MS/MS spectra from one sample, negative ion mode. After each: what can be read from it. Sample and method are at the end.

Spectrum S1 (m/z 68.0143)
68.014 100 precursor
50.004 56 C3N- loss of H2O
47.626 5
41.342 6
Best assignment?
Ion C3H2NO-, likely [M-H]- of C3H3NO; structure open. This scan alone may not settle the call. (p = 0.85). RT 1146 s. Collision energy 77.

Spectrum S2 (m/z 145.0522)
145.052 58 precursor
118.041 100 C6H4N3- loss of HCN
91.031 4
77.015 4 C4HN2- loss of C3H4N2
What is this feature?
Ion C7H5N4-, likely [M-H]- of C7H6N4; structure open. This scan alone may not settle the call. (p = 0.92). RT 1146 s. Collision energy 77.

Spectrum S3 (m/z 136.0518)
100.926 62
65.015 69 C3HN2- loss of C3H5NO
41.999 100 CNO- loss of C5H6N2
What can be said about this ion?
Ion C6H6N3O-, likely [M-H]- of C6H7N3O; structure open. (p = 0.76). RT 1146 s. Collision energy 77.
Chance of each structure for C6H7N3O [M-H]-: N-(2,2-dicyanoethyl)acetamide, CC(=O)NCC(C#N)C#N 0.06 | ethyl 2,2-dicyanoethanimidate, CCOC(=N)C(C#N)C#N 0.04 | 1,4-dimethyl-5-oxopyrazole-4-carbonitrile, CN1N=CC(C)(C#N)C1=O 0.03 | not listed 0.87

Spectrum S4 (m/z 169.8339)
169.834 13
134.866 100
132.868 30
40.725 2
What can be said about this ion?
Likely inorganic or metal-containing ion. This scan alone may not settle the call. (p = 0.78). RT 1147 s. Collision energy 77.

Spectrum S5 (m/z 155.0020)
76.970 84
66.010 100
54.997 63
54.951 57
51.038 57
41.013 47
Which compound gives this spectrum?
Ion formula probably C3H7O5S-. This scan alone may not settle the call. RT 1147 s. Collision energy 77.

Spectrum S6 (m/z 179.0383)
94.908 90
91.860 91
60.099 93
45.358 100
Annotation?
Ion formula probably C6H11O4S-. This scan alone may not settle the call. Much of the strong signal is not assigned to this ion. RT 1147 s. Collision energy 77.

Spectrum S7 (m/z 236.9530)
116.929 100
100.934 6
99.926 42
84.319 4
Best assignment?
Likely inorganic or metal-containing ion. This scan alone may not settle the call. (p = 0.78). RT 1147 s. Collision energy 77.

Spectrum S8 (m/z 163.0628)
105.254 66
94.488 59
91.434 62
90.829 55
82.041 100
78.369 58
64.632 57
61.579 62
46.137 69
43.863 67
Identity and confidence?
The ion is C7H7N4O-. This scan alone may not settle the call. Much of the strong signal is not assigned to this ion. RT 1148 s. Collision energy 77.

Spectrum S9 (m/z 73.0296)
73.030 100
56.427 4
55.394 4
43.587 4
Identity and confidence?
Ion formula probably C3H5O2-. This scan alone may not settle the call. RT 1148 s. Collision energy 77.

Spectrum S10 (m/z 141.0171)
141.021 4
126.832 2
110.982 3
59.014 100 C2H3O2- loss of C2H3NaO2
Which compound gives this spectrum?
Ion formula probably C4H6NaO4-. Another ion of the same compound would help confirm this. (p = 0.69). RT 1148 s. Collision energy 77.

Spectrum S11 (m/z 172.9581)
172.959 6 precursor
154.948 100 C2H3O4S2- loss of H2O
136.937 4
132.057 4
88.011 4
76.970 21 CHO2S- loss of CH4O3S
65.015 4
What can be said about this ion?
Ion formula probably C2H5O5S2-. This scan alone may not settle the call. (p = 0.84). RT 1149 s. Collision energy 77.

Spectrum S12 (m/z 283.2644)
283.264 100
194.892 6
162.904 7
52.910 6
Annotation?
The ion is C18H35O2-. RT 1149 s. Collision energy 77.

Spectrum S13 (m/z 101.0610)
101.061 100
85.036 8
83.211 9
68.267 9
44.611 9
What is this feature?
The ion is C5H9O2-. This scan alone may not settle the call. RT 1149 s. Collision energy 77.

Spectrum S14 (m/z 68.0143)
68.014 100 precursor
53.453 3
50.004 58 C3N- loss of H2O
48.122 3
Best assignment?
Ion C3H2NO-, likely [M-H]- of C3H3NO; structure open. This scan alone may not settle the call. (p = 0.86). RT 1149 s. Collision energy 77.

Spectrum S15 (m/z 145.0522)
145.053 38 precursor
118.041 100 C6H4N3- loss of HCN
91.192 10
90.225 10
63.788 12
43.524 9
Which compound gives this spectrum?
Ion C7H5N4-, likely [M-H]- of C7H6N4; structure open. This scan alone may not settle the call. (p = 0.85). RT 1150 s. Collision energy 77.

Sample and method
MS platform: Thermo Orbitrap Exploris 240
Preparation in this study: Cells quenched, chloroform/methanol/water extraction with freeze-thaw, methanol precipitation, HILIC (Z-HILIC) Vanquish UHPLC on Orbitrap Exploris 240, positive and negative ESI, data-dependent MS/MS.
Run type: pooled QC
This injection: material: Bacterial cells
Dataset: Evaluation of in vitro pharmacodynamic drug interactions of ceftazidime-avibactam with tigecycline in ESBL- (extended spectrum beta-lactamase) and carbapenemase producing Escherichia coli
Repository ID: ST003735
